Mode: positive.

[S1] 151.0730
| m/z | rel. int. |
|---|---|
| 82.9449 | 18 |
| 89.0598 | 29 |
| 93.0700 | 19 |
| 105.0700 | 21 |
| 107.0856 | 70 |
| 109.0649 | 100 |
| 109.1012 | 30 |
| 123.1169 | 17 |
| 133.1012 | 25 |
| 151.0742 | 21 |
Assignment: Ion C9H11O2+, likely [M+H]+ of C9H10O2; structure open. tR 5.4 min.
Peaks:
  151.0742: C9H11O2+ (precursor)
  109.0649: C7H9O+ (C2H2O lost)
  107.0856: C8H11+ (CO2 lost)
  105.0700: C8H9+ (CH2O2 lost)
  93.0700: C7H9+ (C2H2O2 lost)

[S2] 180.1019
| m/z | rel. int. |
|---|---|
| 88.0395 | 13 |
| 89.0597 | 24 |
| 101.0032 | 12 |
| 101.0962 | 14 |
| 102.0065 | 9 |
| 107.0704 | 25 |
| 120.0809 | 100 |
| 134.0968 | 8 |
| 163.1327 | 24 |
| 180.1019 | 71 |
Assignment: Tentatively Methyl l-phenylalaninate, COC(=O)C(N)Cc1ccccc1 or a related isomer (C10H13NO2, [M+H]+). tR 5.4 min.
Peaks:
  180.1019: C10H14NO2+ (precursor)
  134.0968: C9H12N+ (CH2O2 lost)
  120.0809: C8H10N+ (C2H4O2 lost)
  88.0395: C3H6NO2+ (C7H8 lost)
Chance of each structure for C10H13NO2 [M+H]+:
  35% Methyl l-phenylalaninate, COC(=O)C(N)Cc1ccccc1
  65% something else

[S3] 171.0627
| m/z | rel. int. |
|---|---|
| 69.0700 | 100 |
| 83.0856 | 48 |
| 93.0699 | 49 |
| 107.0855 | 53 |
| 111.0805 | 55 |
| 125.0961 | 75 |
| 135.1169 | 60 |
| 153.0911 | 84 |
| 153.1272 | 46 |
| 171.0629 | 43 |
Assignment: Ion C6H12NaO4+, likely [M+Na]+ of C6H12O4; structure open. tR 5.4 min.

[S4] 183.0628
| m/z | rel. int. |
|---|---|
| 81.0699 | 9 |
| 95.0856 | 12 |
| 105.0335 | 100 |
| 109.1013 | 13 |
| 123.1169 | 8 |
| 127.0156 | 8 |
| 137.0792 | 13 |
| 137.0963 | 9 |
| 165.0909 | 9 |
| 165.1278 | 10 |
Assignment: Tentative composition C7H12NaO4+. tR 5.4 min.
Peaks:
  105.0335: C7H5O+ (H7NaO3 lost)
  81.0699: C6H9+
Chance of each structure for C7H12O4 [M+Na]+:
  8% 3,3-Dimethylglutaric acid, CC(C)(CC(=O)O)CC(=O)O
  6% 2,2-dimethylglutaric acid, CC(C)(CCC(=O)O)C(=O)O
  86% something else

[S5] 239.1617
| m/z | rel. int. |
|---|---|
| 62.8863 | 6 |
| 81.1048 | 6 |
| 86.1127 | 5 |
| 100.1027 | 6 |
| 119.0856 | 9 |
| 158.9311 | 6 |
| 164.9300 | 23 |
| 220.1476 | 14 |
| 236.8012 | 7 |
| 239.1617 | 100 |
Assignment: Tentative composition C12H24NaO3+. This ion alone may not settle the call. tR 5.4 min.

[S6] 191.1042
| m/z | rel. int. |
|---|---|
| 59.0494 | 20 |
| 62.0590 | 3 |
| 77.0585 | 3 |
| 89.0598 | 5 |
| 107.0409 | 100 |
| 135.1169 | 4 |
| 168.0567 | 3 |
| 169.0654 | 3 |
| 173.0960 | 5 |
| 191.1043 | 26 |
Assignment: Tentative composition C10H16NaO2+. This scan alone may not settle the call. Much of the strong signal is not assigned to this ion. tR 5.4 min.

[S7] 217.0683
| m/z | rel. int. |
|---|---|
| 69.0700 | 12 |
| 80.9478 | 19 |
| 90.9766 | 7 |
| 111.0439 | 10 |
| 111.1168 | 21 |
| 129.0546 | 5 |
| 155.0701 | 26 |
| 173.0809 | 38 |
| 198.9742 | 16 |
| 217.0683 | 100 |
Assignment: Tentative composition C7H14NaO6+. This spectrum alone may not be enough to confirm it. tR 5.5 min.

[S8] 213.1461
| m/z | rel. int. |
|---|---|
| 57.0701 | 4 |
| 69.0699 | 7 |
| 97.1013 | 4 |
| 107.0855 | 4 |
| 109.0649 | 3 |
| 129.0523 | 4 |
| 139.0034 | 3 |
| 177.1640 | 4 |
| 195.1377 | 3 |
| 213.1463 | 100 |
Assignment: Ion C10H22NaO3+, likely [M+Na]+ of C10H22O3; structure open. This ion alone may not settle the call. tR 5.5 min.
Peaks:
  213.1463: C10H22NaO3+ (precursor)
  129.0523: C4H10NaO3+ (C6H12 lost)
  107.0855: C8H11+
  97.1013: C7H13+
  69.0699: C5H9+
  57.0701: C4H9+

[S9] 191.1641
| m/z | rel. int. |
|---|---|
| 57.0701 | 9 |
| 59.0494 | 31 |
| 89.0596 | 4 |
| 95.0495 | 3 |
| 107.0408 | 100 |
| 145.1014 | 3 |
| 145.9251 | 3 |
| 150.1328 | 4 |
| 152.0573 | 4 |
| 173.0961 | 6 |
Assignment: Tentative composition C10H23O3+. Much of the strong signal is not assigned to this ion. tR 5.5 min.

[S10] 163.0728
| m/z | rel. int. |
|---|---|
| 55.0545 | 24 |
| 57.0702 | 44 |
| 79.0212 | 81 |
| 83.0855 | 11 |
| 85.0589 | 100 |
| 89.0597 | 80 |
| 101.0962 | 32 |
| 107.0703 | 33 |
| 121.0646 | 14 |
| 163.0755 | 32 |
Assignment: Ion C10H11O2+, likely [M+H]+ of C10H10O2; structure open. Much of the strong signal is not assigned to this ion. tR 5.5 min.

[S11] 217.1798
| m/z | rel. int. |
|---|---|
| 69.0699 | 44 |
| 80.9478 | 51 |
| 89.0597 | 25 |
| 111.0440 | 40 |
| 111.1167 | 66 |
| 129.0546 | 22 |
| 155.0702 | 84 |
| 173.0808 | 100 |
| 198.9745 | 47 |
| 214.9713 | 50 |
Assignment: Tentative composition C12H25O3+. tR 5.5 min.

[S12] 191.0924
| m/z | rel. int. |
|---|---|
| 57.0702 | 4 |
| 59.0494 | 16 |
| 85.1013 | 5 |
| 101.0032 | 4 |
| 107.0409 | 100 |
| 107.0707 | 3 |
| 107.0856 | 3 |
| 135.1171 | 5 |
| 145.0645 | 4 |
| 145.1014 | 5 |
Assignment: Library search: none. Formula: undetermined. Precursor loses C5H8O4 to 59.0494. Small ions: 59.0494 C3H7O+. tR 5.5 min.

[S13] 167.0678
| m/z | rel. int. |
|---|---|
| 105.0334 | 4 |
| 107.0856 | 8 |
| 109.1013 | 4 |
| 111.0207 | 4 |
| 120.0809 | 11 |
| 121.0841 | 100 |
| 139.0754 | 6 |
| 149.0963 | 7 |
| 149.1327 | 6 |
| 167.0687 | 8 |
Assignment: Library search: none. Formula: undetermined. tR 5.5 min.

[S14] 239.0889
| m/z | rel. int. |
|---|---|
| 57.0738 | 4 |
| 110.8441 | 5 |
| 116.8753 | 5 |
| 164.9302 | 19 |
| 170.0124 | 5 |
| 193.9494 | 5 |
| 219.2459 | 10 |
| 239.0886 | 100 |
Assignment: Tentative composition C10H16NaO5+. This ion alone may not settle the call. tR 5.5 min.

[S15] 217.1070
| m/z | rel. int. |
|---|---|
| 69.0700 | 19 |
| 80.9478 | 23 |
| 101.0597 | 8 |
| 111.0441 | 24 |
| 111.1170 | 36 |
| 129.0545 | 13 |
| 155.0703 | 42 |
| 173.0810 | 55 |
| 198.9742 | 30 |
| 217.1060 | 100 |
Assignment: Ion C10H17O5+, likely [M+H]+ of C10H16O5; structure open. tR 5.5 min.
Peaks:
  217.1060: C10H17O5+ (precursor)
  173.0810: C8H13O4+ (C2H4O lost)
  155.0703: C8H11O3+ (C2H6O2 lost)
  129.0545: C6H9O3+ (C4H8O2 lost)
  111.1170: C8H15+
  111.0441: C6H7O2+
  101.0597: C5H9O2+
  69.0700: C5H9+
Chance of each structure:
  32% Lactone G (AA-DEG), O=C1CCCCC(=O)OCCOCCO1 as [M+H]+
  8% bis(2-hydroxyethyl) hexanedioate, O=C(CCCCC(=O)OCCO)OCCO as [M+H-H2O]+
  60% something else

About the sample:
Source given for the study: environmental samples
Study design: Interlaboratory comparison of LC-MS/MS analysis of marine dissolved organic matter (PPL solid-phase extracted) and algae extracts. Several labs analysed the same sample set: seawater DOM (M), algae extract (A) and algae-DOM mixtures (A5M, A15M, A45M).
Run details: method: laboratory 24; extract: PPL solid-phase extraction; material: algae extract
Title: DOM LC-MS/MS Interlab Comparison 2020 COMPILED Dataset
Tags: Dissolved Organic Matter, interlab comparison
